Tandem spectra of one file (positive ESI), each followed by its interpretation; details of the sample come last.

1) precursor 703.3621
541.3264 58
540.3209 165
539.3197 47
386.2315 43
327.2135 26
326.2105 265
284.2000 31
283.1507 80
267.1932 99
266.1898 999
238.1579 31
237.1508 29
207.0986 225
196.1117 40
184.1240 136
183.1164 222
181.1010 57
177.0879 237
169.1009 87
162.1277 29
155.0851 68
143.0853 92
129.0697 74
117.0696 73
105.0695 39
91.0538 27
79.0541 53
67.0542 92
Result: Fragments with one fitting formula: 169.1009 C13H13+, 155.0851 C12H11+, 143.0853 C11H11+, 129.0697 C10H9+, 117.0696 C9H9+, 79.0541 C6H7+, 67.0542 C5H7+. Observed at 6.0 min.

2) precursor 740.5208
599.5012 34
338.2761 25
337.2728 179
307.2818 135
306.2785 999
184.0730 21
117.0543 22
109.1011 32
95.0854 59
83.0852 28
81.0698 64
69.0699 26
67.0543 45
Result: Ion C41H75NO8P+, likely [M+H]+ of C41H74NO8P; structure open. Likely class: Glycerophospholipids. Observed at 6.4 min.
Annotated peaks: 67.0543: C5H7+; 81.0698: C6H9+; 95.0854: C7H11+; 306.2785: C20H36NO+; 337.2728: C21H37O3+
Structure candidates for C41H74NO8P [M+H]+, most likely first: LNAPE 18:2/N-18:2, CCCCCC=CCC=CCCCCCCCC(=O)NCCOP(=O)(O)OCC(O)COC(=O)CCCCCCCC=CCC=CCCCCC, p=30%; none of these, p=70%

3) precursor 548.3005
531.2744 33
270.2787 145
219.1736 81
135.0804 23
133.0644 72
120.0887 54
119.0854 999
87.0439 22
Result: Fragments with one fitting formula: 119.0854 C9H11+. Tentative formulas, best first: C33H42NO6+ 0.46. Observed at 8.0 min.

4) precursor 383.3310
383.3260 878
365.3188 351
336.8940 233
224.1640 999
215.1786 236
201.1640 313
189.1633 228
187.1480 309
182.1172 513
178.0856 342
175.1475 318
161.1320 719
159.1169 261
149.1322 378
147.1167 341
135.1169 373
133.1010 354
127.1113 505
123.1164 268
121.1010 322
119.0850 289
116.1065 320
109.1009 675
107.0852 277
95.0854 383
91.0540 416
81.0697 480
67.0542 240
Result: Fragments with one fitting formula: 161.1320 C12H17+, 159.1169 C12H15+, 149.1322 C11H17+, 147.1167 C11H15+, 135.1169 C10H15+, 133.1010 C10H13+, 127.1113 C8H15O+, 123.1164 C9H15+, 121.1010 C9H13+, 119.0850 C9H11+, 116.1065 C6H14NO+, 109.1009 C8H13+, 107.0852 C8H11+, 95.0854 C7H11+, 91.0540 C7H7+, 81.0697 C6H9+, 67.0542 C5H7+. Possible markers: 91.0540 (benzyl or tropylium). Observed at 8.4 min.

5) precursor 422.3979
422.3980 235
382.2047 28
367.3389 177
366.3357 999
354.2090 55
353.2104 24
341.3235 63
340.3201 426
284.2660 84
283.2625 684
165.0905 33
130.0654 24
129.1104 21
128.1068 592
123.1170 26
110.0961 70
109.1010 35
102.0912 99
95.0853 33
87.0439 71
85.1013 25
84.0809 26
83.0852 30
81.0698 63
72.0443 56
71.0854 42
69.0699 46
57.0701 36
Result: Ion formula probably C27H52NO2+. Observed at 8.1 min.
Annotated peaks: 69.0699: C5H9+; 71.0854: C5H11+; 72.0443: C3H6NO+; 81.0698: C6H9+; 87.0439: C4H7O2+; 102.0912: C5H12NO+; 110.0961: C7H12N+; 128.1068: C7H14NO+; 283.2625: C18H35O2+; 340.3201: C21H42NO2+; 366.3357: C23H44NO2+; 422.3980: C27H52NO2+ precursor

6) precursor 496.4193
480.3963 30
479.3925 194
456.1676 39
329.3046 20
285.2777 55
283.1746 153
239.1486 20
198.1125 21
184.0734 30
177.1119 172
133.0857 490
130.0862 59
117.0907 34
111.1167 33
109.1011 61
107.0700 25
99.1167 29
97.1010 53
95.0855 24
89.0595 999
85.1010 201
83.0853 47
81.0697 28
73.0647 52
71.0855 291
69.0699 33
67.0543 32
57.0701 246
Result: Tentatively 3,6,9,12,15,18-Hexaoxadotriacontan-1-ol, CCCCCCCCCCCCCCOCCOCCOCCOCCOCCOCCO or a related isomer (C26H54O7, [M+NH4]+). Likely class: Organooxygen compounds. Observed at 8.1 min.
Annotated peaks: 57.0701: C4H9+; 71.0855: C5H11+; 73.0647: C4H9O+; 83.0853: C6H11+; 85.1010: C6H13+; 97.1010: C7H13+; 109.1011: C8H13+; 283.1746: C12H27O7+; 479.3925: C26H55O7+
Structure candidates for C26H54O7 [M+NH4]+, most likely first: 3,6,9,12,15,18-Hexaoxadotriacontan-1-ol, CCCCCCCCCCCCCCOCCOCCOCCOCCOCCOCCO, p=57%; none of these, p=43%

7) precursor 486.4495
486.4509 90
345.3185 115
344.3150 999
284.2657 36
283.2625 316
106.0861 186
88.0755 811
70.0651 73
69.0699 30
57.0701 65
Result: Ion formula probably C29H60NO4+. Observed at 8.1 min.
Annotated peaks: 57.0701: C4H9+; 70.0651: C4H8N+; 88.0755: C4H10NO+; 106.0861: C4H12NO2+; 283.2625: C18H35O2+; 344.3150: C20H42NO3+; 486.4509: C29H60NO4+ precursor

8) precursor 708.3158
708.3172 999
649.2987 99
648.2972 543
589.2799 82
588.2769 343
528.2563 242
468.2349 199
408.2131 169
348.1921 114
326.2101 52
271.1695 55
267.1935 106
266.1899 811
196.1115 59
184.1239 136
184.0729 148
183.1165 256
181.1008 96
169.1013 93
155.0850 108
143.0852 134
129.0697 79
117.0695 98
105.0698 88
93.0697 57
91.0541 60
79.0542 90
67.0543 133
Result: Fragments with one fitting formula: 169.1013 C13H13+, 155.0850 C12H11+, 143.0852 C11H11+, 129.0697 C10H9+, 117.0695 C9H9+, 105.0698 C8H9+, 93.0697 C7H9+, 91.0541 C7H7+, 79.0542 C6H7+, 67.0543 C5H7+. Observed at 6.0 min.

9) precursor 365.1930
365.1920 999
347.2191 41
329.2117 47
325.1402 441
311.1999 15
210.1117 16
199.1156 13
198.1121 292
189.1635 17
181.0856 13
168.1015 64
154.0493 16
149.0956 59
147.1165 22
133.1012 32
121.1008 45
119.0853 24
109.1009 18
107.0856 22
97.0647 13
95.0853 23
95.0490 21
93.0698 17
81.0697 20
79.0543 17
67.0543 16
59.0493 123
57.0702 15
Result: Ion formula probably C18H30NaO6+. This ion alone may not settle the call. Observed at 6.0 min.

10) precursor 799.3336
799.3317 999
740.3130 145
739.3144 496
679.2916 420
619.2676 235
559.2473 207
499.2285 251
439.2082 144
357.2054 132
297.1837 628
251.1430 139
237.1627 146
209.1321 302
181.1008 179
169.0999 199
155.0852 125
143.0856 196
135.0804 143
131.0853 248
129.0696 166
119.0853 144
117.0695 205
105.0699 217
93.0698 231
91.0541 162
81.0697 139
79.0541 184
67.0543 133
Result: Losses from the precursor: C2H4O2 to 739.3144. Fragments with one fitting formula: 155.0852 C12H11+, 143.0856 C11H11+, 135.0804 C9H11O+, 131.0853 C10H11+, 129.0696 C10H9+, 119.0853 C9H11+, 117.0695 C9H9+, 105.0699 C8H9+, 93.0698 C7H9+, 91.0541 C7H7+, 81.0697 C6H9+, 79.0541 C6H7+, 67.0543 C5H7+. Possible markers: 91.0541 (benzyl or tropylium). Observed at 6.0 min.

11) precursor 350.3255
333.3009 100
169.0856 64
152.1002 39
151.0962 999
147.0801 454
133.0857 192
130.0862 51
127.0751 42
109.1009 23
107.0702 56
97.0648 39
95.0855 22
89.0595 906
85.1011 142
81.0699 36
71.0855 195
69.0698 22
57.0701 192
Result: Tentatively 2-[2-(2-tridecoxyethoxy)ethoxy]ethanol, CCCCCCCCCCCCCOCCOCCOCCO or a related isomer (C19H40O4, [M+NH4]+). Likely class: Organooxygen compounds. Observed at 7.6 min.
Annotated peaks: 57.0701: C4H9+; 71.0855: C5H11+; 85.1011: C6H13+; 107.0702: C4H11O3+; 127.0751: C7H11O2+; 151.0962: C6H15O4+
Structure candidates for C19H40O4 [M+NH4]+, most likely first: 2-[2-(2-tridecoxyethoxy)ethoxy]ethanol, CCCCCCCCCCCCCOCCOCCOCCO, p=56%; 2-[2-[2-(11-methyldodecoxy)ethoxy]ethoxy]ethanol, CC(C)CCCCCCCCCCOCCOCCOCCO, p=7%; none of these, p=37%

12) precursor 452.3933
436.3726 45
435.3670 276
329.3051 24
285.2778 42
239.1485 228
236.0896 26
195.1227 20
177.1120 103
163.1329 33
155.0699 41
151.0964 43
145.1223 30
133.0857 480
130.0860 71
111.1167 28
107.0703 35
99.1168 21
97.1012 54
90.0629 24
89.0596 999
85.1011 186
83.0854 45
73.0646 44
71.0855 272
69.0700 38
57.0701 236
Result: Tentatively CCCCCCCCCCCCCCOCCOCCOCCOCCOCCO or a related isomer (C24H50O6, [M+NH4]+). Likely class: Organooxygen compounds. Observed at 8.1 min.
Annotated peaks: 57.0701: C4H9+; 71.0855: C5H11+; 73.0646: C4H9O+; 83.0854: C6H11+; 85.1011: C6H13+; 97.1012: C7H13+; 151.0964: C6H15O4+; 155.0699: C8H11O3+; 239.1485: C10H23O6+; 435.3670: C24H51O6+
Structure candidates for C24H50O6 [M+NH4]+, most likely first: CCCCCCCCCCCCCCOCCOCCOCCOCCOCCO, p=55%; none of these, p=45%

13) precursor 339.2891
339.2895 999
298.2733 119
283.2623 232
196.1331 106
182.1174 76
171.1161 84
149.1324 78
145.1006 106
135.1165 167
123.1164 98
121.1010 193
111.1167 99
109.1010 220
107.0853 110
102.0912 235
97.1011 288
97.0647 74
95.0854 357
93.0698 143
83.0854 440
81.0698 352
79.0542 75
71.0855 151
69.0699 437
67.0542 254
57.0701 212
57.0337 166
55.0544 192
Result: Fragments with one fitting formula: 149.1324 C11H17+, 135.1165 C10H15+, 123.1164 C9H15+, 121.1010 C9H13+, 111.1167 C8H15+, 109.1010 C8H13+, 107.0853 C8H11+, 102.0912 C5H12NO+, 97.1011 C7H13+, 97.0647 C6H9O+, 95.0854 C7H11+, 93.0698 C7H9+, 83.0854 C6H11+, 81.0698 C6H9+, 79.0542 C6H7+, 71.0855 C5H11+, 69.0699 C5H9+, 67.0542 C5H7+, 57.0701 C4H9+, 57.0337 C3H5O+, 55.0544 C4H7+. Observed at 8.0 min.

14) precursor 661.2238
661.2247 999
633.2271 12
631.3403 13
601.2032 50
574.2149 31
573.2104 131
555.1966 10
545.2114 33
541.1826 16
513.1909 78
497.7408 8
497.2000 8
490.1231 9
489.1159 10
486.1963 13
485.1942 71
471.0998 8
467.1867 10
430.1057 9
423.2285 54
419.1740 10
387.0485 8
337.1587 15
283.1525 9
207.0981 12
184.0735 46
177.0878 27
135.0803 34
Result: Losses from the precursor: C2H4O2 to 601.2032. Fragments with one fitting formula: 135.0803 C9H11O+. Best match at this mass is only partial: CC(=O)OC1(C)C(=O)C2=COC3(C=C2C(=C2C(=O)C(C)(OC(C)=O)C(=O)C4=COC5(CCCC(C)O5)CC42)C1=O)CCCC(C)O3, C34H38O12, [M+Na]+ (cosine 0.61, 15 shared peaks). Observed at 6.4 min.

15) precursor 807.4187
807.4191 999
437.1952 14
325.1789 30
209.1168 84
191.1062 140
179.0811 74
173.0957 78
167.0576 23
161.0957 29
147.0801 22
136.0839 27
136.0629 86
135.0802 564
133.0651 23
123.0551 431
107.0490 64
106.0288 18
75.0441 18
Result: Fragments with one fitting formula: 135.0802 C9H11O+, 123.0551 C6H7N2O+, 107.0490 C7H7O+. Observed at 6.1 min.

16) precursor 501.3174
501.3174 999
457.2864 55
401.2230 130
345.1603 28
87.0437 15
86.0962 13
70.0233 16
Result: Composition C28H46NaO6+; not identified further. This ion alone may not settle the call. Observed at 8.8 min.

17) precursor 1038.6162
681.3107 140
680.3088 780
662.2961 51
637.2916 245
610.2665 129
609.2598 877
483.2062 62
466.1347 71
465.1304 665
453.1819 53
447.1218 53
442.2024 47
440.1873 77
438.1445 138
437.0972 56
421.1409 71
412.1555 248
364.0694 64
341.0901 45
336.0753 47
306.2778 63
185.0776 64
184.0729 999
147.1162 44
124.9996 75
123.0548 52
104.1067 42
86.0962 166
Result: Fragments with one fitting formula: 123.0548 C6H7N2O+, 86.0962 C5H12N+. Observed at 8.7 min.

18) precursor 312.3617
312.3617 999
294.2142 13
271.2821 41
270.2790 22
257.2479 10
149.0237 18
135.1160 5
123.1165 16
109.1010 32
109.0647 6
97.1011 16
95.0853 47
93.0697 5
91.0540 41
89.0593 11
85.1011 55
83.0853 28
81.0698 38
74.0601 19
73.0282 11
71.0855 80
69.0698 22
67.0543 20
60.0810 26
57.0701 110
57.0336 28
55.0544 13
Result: Ion formula probably C21H46N+. Observed at 8.0 min.
Annotated peaks: 55.0544: C4H7+; 57.0701: C4H9+; 60.0810: C3H10N+; 69.0698: C5H9+; 71.0855: C5H11+; 83.0853: C6H11+; 85.1011: C6H13+; 97.1011: C7H13+; 312.3617: C21H46N+ precursor

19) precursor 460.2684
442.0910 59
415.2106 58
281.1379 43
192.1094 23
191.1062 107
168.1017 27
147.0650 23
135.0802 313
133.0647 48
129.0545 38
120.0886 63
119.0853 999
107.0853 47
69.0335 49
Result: Ion C26H38NO6+, likely [M+NH4]+ of C26H34O6; structure open. A better scan would help confirm this. Observed at 6.1 min.
Annotated peaks: 69.0335: C4H5O+; 107.0853: C8H11+; 119.0853: C9H11+; 133.0647: C9H9O+; 135.0802: C9H11O+; 191.1062: C12H15O2+; 281.1379: C15H21O5+; 415.2106: C24H31O6+

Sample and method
Instrument: Q Exactive
Preparation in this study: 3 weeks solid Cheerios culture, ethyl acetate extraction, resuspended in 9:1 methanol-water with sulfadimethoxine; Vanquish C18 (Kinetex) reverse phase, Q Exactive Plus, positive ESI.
Run type: medium control
Material: fungal culture extract
Method: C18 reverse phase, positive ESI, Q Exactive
Time: 3 weeks
Extract: ethyl acetate
Project: Chemical and Genetic Fungal Diversity
